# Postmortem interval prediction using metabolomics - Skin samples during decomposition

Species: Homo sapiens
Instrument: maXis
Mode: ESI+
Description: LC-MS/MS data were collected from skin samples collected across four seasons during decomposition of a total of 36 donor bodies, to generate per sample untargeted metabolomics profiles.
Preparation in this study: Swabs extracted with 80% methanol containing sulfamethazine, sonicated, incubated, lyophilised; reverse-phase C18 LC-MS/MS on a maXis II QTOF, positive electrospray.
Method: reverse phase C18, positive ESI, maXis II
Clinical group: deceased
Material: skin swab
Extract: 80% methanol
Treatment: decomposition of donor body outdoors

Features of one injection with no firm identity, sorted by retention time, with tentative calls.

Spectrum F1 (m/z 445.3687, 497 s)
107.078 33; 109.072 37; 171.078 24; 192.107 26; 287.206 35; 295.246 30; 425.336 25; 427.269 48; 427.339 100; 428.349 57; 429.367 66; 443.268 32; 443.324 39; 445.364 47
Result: Best ion formula, uncertain: C29H49O3+. This scan alone may not settle the call. Some main peaks are unassigned, so the spectrum may be mixed.

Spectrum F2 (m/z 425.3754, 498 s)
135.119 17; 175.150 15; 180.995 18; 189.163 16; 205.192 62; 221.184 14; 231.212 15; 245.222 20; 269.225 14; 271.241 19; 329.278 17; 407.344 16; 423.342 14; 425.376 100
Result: Best ion formula, uncertain: C30H49O+.

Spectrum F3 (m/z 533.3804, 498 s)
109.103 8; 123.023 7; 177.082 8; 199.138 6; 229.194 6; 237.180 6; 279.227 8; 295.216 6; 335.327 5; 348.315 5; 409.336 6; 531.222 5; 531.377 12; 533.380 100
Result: Best ion formula, uncertain: C30H54NaO6+. Another ion of the same compound would help confirm this.

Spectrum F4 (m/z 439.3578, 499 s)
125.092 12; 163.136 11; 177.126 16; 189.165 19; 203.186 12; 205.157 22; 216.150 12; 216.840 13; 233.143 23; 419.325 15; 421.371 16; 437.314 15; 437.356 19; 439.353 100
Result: Best ion formula, uncertain: C30H47O2+. This scan alone may not settle the call.

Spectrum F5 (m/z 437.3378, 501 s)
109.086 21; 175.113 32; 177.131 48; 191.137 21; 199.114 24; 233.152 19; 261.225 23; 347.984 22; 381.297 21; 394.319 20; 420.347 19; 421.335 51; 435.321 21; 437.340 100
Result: Best ion formula, uncertain: C28H46NaO2+. Another ion of the same compound would help confirm this. Some main peaks are unassigned, so the spectrum may be mixed.

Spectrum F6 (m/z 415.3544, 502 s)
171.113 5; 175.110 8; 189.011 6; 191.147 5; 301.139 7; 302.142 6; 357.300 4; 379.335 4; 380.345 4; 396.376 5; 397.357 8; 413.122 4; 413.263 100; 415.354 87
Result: Best ion formula, uncertain: C28H47O2+. This scan alone may not settle the call.

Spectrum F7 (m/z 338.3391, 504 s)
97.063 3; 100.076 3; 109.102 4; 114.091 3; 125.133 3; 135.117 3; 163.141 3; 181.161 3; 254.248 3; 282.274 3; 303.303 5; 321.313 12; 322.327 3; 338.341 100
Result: Probably FA 22:1 amide, C22H43NO, as [M+H]+. Confidence 0.90.
Fragment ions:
100.076 C5H10NO+
109.102 C8H13+
114.091 C6H12NO+
125.133 C9H17+
135.117 C10H15+
181.161 C12H21O+
254.248 C16H32NO+
303.303 C22H39+
321.313 C22H41O+
338.341 precursor

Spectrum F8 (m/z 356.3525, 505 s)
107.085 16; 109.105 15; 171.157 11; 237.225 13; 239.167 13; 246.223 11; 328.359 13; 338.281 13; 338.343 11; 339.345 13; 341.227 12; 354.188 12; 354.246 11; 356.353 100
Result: Best ion formula, uncertain: C22H46NO2+.

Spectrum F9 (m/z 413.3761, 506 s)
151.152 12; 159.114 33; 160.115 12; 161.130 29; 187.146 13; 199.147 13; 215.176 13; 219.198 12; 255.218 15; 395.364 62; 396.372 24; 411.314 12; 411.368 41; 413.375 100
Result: Best ion formula, uncertain: C29H49O+.

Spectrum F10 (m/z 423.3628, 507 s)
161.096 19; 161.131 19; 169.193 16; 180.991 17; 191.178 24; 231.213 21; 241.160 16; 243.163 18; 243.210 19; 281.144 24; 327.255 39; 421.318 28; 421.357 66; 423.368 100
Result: Low-mass fragments fit 169.193 C12H25+.

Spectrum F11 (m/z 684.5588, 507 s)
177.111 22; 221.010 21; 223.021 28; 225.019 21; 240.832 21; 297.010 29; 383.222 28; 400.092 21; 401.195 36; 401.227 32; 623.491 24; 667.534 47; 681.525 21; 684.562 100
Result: Best ion formula, uncertain: C36H78NO10+. This spectrum alone may not be enough to confirm it.

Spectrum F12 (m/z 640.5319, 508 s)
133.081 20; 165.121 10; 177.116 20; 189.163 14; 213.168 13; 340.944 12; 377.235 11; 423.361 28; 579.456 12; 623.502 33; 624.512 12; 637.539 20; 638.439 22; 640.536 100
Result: Best ion formula, uncertain: C34H74NO9+. This scan alone may not settle the call.

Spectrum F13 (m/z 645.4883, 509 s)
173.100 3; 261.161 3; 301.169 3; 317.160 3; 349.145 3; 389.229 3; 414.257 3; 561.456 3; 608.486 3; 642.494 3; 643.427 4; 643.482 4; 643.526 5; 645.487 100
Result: Best ion formula, uncertain: C34H70NaO9+. Another ion of the same compound would help confirm this.

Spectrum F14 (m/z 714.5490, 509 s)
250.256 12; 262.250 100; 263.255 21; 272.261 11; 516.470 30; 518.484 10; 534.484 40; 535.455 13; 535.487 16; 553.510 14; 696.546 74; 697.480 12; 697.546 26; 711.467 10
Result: Best ion formula, uncertain: C40H76NO9+. Class: Sphingolipids. Confidence 0.85.
Fragment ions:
272.261 C16H34NO2+
534.484 C34H64NO3+
696.546 C40H74NO8+

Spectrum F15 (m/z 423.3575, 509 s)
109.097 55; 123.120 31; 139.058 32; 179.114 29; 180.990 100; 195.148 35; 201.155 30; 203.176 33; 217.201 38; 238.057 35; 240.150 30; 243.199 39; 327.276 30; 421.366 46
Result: Best ion formula, uncertain: C30H47O+. This scan alone may not settle the call. Some main peaks are unassigned, so the spectrum may be mixed.

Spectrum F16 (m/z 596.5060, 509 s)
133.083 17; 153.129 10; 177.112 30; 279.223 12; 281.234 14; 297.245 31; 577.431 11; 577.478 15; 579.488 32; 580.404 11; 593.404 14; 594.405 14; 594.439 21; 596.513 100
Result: Low-mass fragments fit 153.129 C10H17O+.

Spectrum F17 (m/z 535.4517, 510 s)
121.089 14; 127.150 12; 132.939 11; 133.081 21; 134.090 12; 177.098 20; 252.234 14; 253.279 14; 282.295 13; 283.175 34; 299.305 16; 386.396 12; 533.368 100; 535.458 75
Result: Best ion formula, uncertain: C30H63O7+. This scan alone may not settle the call.

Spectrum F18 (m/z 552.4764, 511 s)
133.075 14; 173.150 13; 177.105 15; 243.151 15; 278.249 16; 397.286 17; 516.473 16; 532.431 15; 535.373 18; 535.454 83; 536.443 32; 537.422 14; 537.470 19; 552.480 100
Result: Mass differences fit NH3 to 535.454.

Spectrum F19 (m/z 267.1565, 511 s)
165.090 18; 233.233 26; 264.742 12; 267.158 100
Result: Best ion formula, uncertain: C15H23O4+. This scan alone may not settle the call.

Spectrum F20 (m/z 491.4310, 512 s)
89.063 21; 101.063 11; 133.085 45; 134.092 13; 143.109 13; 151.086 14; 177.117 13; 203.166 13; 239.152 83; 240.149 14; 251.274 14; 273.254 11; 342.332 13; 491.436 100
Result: Best ion formula, uncertain: C28H59O6+.

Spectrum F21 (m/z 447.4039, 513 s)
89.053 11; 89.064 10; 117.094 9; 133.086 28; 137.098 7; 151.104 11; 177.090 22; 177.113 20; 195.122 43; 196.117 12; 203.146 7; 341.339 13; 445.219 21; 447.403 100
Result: Ion C26H55O5+, likely [M+H]+ of C26H54O5; structure open.

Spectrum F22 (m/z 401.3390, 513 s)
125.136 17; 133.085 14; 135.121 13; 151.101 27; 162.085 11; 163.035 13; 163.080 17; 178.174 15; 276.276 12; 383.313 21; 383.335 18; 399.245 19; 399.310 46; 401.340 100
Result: Best ion formula, uncertain: C27H45O2+. This scan alone may not settle the call. Some main peaks are unassigned, so the spectrum may be mixed.

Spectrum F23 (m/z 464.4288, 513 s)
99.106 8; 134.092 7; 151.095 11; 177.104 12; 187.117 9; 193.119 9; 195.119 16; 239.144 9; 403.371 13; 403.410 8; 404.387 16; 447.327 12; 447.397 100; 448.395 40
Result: The ion is C26H58NO5+. This scan alone may not settle the call.

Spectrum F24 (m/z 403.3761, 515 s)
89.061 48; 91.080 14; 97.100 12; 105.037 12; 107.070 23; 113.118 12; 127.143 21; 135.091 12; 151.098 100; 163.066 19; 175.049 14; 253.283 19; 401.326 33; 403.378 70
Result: Ion C24H51O4+, likely [M+H]+ of C24H50O4; structure open.

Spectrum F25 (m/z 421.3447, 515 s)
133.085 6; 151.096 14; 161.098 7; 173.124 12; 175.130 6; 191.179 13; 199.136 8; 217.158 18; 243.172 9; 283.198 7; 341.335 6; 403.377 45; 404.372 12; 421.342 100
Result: Best ion formula, uncertain: C30H45O+. This scan alone may not settle the call.

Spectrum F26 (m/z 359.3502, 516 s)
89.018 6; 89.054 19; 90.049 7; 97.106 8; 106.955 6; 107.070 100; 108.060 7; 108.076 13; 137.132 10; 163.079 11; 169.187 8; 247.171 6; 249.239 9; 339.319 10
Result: Ion C22H47O3+, likely [M+H]+ of C22H46O3; structure open. This scan alone may not settle the call. Confidence 0.76.
Fragment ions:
107.070 C4H11O3+
137.132 C10H17+
Structure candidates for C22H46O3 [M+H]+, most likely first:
2-(2-octadecoxyethoxy)ethanol, CCCCCCCCCCCCCCCCCCOCCOCCO, p=0.32
not listed, p=0.68

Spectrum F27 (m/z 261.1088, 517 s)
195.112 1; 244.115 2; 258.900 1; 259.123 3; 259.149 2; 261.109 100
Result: Best ion formula, uncertain: C13H18NaO4+. Another ion of the same compound would help confirm this.

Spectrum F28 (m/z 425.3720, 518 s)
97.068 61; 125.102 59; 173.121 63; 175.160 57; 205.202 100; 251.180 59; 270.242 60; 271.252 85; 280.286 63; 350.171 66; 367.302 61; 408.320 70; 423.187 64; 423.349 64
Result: Best ion formula, uncertain: C30H49O+. This scan alone may not settle the call. Some main peaks are unassigned, so the spectrum may be mixed.

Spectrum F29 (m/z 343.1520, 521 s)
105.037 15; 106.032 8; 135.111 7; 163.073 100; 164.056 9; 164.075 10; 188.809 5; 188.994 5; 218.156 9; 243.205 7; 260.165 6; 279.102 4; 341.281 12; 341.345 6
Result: The ion is C20H23O5+. This scan alone may not settle the call. Some main peaks are unassigned, so the spectrum may be mixed.
